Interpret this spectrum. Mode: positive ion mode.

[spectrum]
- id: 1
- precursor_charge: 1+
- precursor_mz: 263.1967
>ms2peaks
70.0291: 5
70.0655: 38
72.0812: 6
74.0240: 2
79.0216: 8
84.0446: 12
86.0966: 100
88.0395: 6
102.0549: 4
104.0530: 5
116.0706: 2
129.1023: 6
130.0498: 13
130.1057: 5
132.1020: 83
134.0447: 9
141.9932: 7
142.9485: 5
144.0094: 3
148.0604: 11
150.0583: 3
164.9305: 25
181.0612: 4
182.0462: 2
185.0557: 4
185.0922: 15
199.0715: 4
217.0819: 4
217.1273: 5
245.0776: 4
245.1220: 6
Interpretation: Ion formula probably C12H27N2O4+. Likely class: Carboxylic acids and derivatives. Estimated probability 0.72. It comes off at 0.8 min.
Peak formulas, by exact mass: 148.0604 = C5H10NO4+; 134.0447 = C4H8NO4+; 132.1020 = C6H14NO2+; 130.0498 = C5H8NO3+; 129.1023 = C6H13N2O+; 102.0549 = C4H8NO2+; 88.0395 = C3H6NO2+; 86.0966 = C5H12N+; 84.0446 = C4H6NO+; 72.0812 = C4H10N+; 70.0655 = C4H8N+; 70.0291 = C3H4NO+

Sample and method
Mass spectrometer: Q Exactive
Preparation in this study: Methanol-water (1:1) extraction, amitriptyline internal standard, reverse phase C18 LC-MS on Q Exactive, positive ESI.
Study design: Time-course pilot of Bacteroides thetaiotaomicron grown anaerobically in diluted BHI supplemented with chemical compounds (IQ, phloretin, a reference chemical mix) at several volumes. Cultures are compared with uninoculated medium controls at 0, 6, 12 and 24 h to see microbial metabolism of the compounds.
Sample metadata: medium: diluted BHI; run type: medium control; treatment: phloretin; setting: anaerobic; time: 12 h; method: C18 reverse phase, positive ESI, Q Exactive; extract: methanol-water (1:1)
Dataset: Bacteroides thetaiotaomicron
